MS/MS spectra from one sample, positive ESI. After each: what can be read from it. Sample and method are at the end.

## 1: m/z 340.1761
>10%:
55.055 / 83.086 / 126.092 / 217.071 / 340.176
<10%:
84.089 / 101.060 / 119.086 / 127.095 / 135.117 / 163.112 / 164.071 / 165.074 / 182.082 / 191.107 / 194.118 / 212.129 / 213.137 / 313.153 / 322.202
Best ion formula, uncertain: C17H26NO6+. This scan alone may not settle the call. (p = 0.80). Elutes at 3.2 min.
Peaks: 55.055: C4H7+; 83.086: C6H11+; 126.092: C7H12NO+; 164.071: C9H10NO2+; 182.082: C9H12NO3+; 191.107: C12H15O2+; 212.129: C11H18NO3+; 217.071: C9H13O6+; 340.176: precursor

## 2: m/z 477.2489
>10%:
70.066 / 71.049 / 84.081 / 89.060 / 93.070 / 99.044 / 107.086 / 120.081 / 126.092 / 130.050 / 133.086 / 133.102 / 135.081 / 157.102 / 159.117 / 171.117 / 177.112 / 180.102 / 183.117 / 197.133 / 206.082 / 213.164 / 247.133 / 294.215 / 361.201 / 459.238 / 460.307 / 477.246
Neutral losses: H2O to 459.238. Fragments with one fitting formula: 171.117 C13H15+, 159.117 C12H15+, 157.102 C12H13+, 135.081 C9H11O+, 133.102 C10H13+, 133.086 C6H13O3+, 130.050 C5H8NO3+, 126.092 C7H12NO+, 120.081 C8H10N+, 107.086 C8H11+, 99.044 C5H7O2+, 93.070 C7H9+, 89.060 C4H9O2+, 84.081 C5H10N+, 71.049 C4H7O+, 70.066 C4H8N+. No formula scored well. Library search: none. Elutes at 3.2 min.

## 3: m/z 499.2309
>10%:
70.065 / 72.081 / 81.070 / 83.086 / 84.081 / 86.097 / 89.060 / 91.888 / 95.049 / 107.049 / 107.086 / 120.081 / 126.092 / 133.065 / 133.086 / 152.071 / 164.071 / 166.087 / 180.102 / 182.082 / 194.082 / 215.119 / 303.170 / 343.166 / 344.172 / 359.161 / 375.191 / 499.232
Fragments with one fitting formula: 166.087 C9H12NO2+, 152.071 C8H10NO2+, 133.086 C6H13O3+, 126.092 C7H12NO+, 120.081 C8H10N+, 107.086 C8H11+, 107.049 C7H7O+, 95.049 C6H7O+, 89.060 C4H9O2+, 86.097 C5H12N+, 84.081 C5H10N+, 83.086 C6H11+, 81.070 C6H9+, 72.081 C4H10N+, 70.065 C4H8N+. No formula scored well. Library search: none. Elutes at 3.2 min.

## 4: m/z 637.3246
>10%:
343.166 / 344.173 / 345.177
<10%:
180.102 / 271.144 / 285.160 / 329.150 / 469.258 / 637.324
Likely formula C17H22N2O4 ([2M+H]+, ion C34H45N4O8+). This ion alone may not settle the call. (p = 0.79). Elutes at 3.2 min.
Peaks: 180.102: C10H14NO2+; 271.144: C16H19N2O2+; 343.166: C19H23N2O4+; 344.173: C19H24N2O4+•; 637.324: precursor

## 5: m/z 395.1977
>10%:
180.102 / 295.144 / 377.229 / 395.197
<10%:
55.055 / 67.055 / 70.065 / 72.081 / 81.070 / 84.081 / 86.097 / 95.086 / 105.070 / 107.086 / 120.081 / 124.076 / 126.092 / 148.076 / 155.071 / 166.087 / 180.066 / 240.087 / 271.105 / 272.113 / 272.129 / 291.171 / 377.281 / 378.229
Best ion formula, uncertain: C23H27N2O4+. This scan alone may not settle the call. (p = 0.73). Elutes at 3.2 min.
Peaks: 55.055: C4H7+; 67.055: C5H7+; 70.065: C4H8N+; 72.081: C4H10N+; 81.070: C6H9+; 84.081: C5H10N+; 86.097: C5H12N+; 95.086: C7H11+; 105.070: C8H9+; 107.086: C8H11+; 120.081: C8H10N+; 124.076: C7H10NO+; 126.092: C7H12NO+; 148.076: C9H10NO+; 155.071: C8H11O3+; 166.087: C9H12NO2+; 180.066: C9H10NO3+; 180.102: C10H14NO2+; 272.129: C16H18NO3+; 291.171: C16H23N2O3+; 295.144: C18H19N2O2+; 395.197: precursor

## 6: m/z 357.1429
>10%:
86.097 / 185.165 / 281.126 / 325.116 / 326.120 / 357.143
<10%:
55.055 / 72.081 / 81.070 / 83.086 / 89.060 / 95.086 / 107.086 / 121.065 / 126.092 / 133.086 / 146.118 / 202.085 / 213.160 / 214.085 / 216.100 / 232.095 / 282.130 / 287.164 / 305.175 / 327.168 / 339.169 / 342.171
Likely formula C17H22N2O5 ([M+Na]+, ion C17H22N2NaO5+). This scan alone may not settle the call. (p = 0.74). Elutes at 3.3 min.
Peaks: 72.081: C4H10N+; 86.097: C5H12N+; 95.086: C7H11+; 126.092: C7H12NO+; 146.118: C7H16NO2+; 281.126: C15H18N2NaO2+ (loss of C2H4O3); 325.116: C16H18N2NaO4+ (loss of CH4O); 357.143: precursor

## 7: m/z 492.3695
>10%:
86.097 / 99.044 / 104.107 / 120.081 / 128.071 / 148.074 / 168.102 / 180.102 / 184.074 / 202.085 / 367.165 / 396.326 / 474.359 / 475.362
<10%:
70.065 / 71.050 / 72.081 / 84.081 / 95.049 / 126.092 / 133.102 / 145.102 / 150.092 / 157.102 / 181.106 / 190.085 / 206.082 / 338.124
Neutral losses: H2O to 474.359. Fragments with one fitting formula: 157.102 C12H13+, 150.092 C9H12NO+, 145.102 C11H13+, 133.102 C10H13+, 128.071 C6H10NO2+, 126.092 C7H12NO+, 120.081 C8H10N+, 104.107 C5H14NO+, 99.044 C5H7O2+, 95.049 C6H7O+, 86.097 C5H12N+, 84.081 C5H10N+, 72.081 C4H10N+, 71.050 C4H7O+, 70.065 C4H8N+. No formula scored well. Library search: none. Elutes at 3.3 min.

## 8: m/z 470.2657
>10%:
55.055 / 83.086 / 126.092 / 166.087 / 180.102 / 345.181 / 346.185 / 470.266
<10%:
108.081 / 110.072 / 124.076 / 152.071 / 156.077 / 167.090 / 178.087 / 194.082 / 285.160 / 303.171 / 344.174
Best ion formula, uncertain: C26H36N3O5+. May be an in-source fragment. (p = 0.77). Elutes at 3.3 min.
Peaks: 55.055: C4H7+; 83.086: C6H11+; 126.092: C7H12NO+; 156.077: C6H10N3O2+; 166.087: C9H12NO2+; 178.087: C10H12NO2+; 180.102: C10H14NO2+; 285.160: C17H21N2O2+; 345.181: C19H25N2O4+; 470.266: precursor

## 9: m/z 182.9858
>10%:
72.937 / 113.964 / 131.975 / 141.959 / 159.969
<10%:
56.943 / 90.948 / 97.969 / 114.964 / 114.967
Reads as inorganic or metal-containing ion. (p = 0.80). Elutes at 3.3 min.

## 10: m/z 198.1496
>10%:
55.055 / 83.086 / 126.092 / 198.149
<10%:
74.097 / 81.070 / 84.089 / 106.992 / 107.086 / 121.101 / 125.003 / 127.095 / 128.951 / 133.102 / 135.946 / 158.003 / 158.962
Best ion formula, uncertain: C11H20NO2+. (p = 0.66). Elutes at 3.3 min.
Peaks: 55.055: C4H7+; 83.086: C6H11+; 126.092: C7H12NO+ (loss of C4H8O); 198.149: precursor

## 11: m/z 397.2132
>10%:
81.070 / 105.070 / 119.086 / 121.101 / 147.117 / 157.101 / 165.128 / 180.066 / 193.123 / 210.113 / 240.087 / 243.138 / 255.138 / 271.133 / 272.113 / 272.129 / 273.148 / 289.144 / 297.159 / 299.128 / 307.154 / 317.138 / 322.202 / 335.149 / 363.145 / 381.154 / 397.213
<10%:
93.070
Fragments with one fitting formula: 165.128 C11H17O+, 157.101 C12H13+, 147.117 C11H15+, 121.101 C9H13+, 119.086 C9H11+, 105.070 C8H9+, 93.070 C7H9+, 81.070 C6H9+. Ranked ion formulas (unconfirmed): C23H29N2O4+ (score 0.12, explains 70%). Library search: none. Elutes at 3.3 min.

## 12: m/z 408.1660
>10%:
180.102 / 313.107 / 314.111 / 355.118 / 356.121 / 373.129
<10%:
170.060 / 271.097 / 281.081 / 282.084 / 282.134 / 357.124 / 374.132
Tentatively COc1cc(CCC(=O)O)cc(-c2cc(CCC(=O)O)cc(OC)c2O)c1O (C20H22O8, [M+NH4]+). (p = 0.64). Elutes at 3.3 min.
Chance of each structure for C20H22O8 [M+NH4]+: COc1cc(CCC(=O)O)cc(-c2cc(CCC(=O)O)cc(OC)c2O)c1O: 64%; not listed: 36%
Peaks: 170.060: C11H8NO+; 180.102: C10H14NO2+; 271.097: C16H15O4+; 281.081: C17H13O4+; 313.107: C18H17O5+ (loss of C2H9NO3); 355.118: C20H19O6+ (loss of 2 H2O + NH3); 373.129: C20H21O7+ (loss of H2O + NH3)

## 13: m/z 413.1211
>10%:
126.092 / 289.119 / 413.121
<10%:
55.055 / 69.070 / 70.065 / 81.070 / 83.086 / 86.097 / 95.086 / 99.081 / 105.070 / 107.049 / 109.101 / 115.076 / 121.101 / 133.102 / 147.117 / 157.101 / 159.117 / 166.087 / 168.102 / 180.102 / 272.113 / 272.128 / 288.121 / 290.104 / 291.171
Fragments with one fitting formula: 166.087 C9H12NO2+, 159.117 C12H15+, 157.101 C12H13+, 147.117 C11H15+, 133.102 C10H13+, 126.092 C7H12NO+, 121.101 C9H13+, 115.076 C6H11O2+, 109.101 C8H13+, 107.049 C7H7O+, 105.070 C8H9+, 99.081 C6H11O+, 95.086 C7H11+, 86.097 C5H12N+, 83.086 C6H11+, 81.070 C6H9+, 70.065 C4H8N+, 69.070 C5H9+, 55.055 C4H7+. Ranked ion formulas (unconfirmed): C18H25N2O5S2+ (score 0.18, explains 100%). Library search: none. Elutes at 3.3 min.

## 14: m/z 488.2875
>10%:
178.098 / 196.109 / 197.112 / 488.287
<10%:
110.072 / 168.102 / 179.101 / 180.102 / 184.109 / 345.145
Fragments with one fitting formula: 110.072 C5H8N3+. Ranked ion formulas (unconfirmed): C25H38N5O5+ (score 0.28, explains 100%). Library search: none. Elutes at 3.3 min.

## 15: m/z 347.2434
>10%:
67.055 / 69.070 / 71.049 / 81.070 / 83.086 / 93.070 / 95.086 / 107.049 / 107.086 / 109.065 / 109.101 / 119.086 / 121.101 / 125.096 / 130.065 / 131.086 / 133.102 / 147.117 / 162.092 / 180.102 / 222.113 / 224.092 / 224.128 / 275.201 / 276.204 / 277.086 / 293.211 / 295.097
Likely formula C18H34O6 ([M+H]+, ion C18H35O6+). (p = 0.92). Elutes at 3.3 min.
Peaks: 67.055: C5H7+; 69.070: C5H9+; 71.049: C4H7O+; 81.070: C6H9+; 83.086: C6H11+; 93.070: C7H9+; 95.086: C7H11+; 107.049: C7H7O+; 107.086: C8H11+; 109.065: C7H9O+; 109.101: C8H13+; 119.086: C9H11+; 121.101: C9H13+; 125.096: C8H13O+; 131.086: C10H11+; 133.102: C10H13+; 147.117: C11H15+; 275.201: C18H27O2+ (loss of H8O4); 293.211: C18H29O3+ (loss of 3 H2O)

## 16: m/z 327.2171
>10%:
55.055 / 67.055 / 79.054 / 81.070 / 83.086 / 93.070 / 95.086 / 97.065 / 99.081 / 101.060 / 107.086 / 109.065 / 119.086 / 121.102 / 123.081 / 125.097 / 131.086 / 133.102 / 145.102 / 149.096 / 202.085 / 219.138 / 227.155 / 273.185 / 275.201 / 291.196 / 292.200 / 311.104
Likely formula C18H30O5 ([M+H]+, ion C18H31O5+). (p = 0.82). Elutes at 3.3 min.
Peaks: 55.055: C4H7+; 67.055: C5H7+; 79.054: C6H7+; 81.070: C6H9+; 83.086: C6H11+; 93.070: C7H9+; 95.086: C7H11+; 97.065: C6H9O+; 99.081: C6H11O+; 101.060: C5H9O2+; 107.086: C8H11+; 109.065: C7H9O+; 119.086: C9H11+; 121.102: C9H13+; 123.081: C8H11O+; 125.097: C8H13O+; 131.086: C10H11+; 133.102: C10H13+; 145.102: C11H13+; 149.096: C10H13O+; 273.185: C18H25O2+ (loss of 3 H2O); 291.196: C18H27O3+ (loss of 2 H2O)

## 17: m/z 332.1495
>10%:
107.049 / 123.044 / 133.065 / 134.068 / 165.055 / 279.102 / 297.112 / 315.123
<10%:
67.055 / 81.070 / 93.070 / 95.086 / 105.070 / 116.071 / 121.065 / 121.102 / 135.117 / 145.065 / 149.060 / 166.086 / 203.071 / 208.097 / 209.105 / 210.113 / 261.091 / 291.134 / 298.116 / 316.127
Likely formula C18H18O5 ([M+NH4]+, ion C18H22NO5+). Likely class: Furanoid lignans. (p = 1.00). Elutes at 3.3 min.
Chance of each structure for C18H18O5 [M+NH4]+: 5-Hydroxyenterolactone, O=C1OCC(Cc2cccc(O)c2)C1Cc1cc(O)cc(O)c1: 16%; 4-Hydroxyenterolactone, O=C1OCC(Cc2cccc(O)c2)C1Cc1ccc(O)c(O)c1: 9%; 2-Hydroxyenterolactone, O=C1OCC(Cc2cccc(O)c2)C1Cc1cccc(O)c1O: 4%; not listed: 71%
Peaks: 105.070: C8H9+; 107.049: C7H7O+; 123.044: C7H7O2+; 133.065: C9H9O+; 145.065: C10H9O+; 149.060: C9H9O2+; 165.055: C9H9O3+; 210.113: C11H16NO3+; 279.102: C18H15O3+ (loss of 2 H2O + NH3); 297.112: C18H17O4+ (loss of H2O + NH3); 315.123: C18H19O5+ (loss of NH3)

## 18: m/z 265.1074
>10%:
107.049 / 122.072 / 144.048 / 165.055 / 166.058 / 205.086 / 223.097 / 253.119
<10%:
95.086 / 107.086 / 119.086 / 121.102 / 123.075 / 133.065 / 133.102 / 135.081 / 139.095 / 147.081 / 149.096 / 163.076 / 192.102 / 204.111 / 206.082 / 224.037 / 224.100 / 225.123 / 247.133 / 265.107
Best ion formula, uncertain: C14H17O5+. (p = 0.56). Elutes at 3.3 min.
Peaks: 107.049: C7H7O+; 133.065: C9H9O+; 135.081: C9H11O+; 163.076: C10H11O2+; 165.055: C9H9O3+; 205.086: C12H13O3+ (loss of C2H4O2); 223.097: C12H15O4+ (loss of C2H2O); 265.107: precursor

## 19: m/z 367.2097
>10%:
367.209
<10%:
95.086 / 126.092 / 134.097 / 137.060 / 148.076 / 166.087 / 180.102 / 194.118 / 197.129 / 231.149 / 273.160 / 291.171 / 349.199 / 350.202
Best ion formula, uncertain: C18H32NaO6+. This scan alone may not settle the call. Elutes at 3.3 min.

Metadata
Species: Homo sapiens
Mass spectrometer: Q Exactive
Sample metadata: method: Q Exactive, C18 reverse phase, positive mode; extract: methanol-water (1:1); material form: lyophilized; material: feces; treatment: vegan diet
Data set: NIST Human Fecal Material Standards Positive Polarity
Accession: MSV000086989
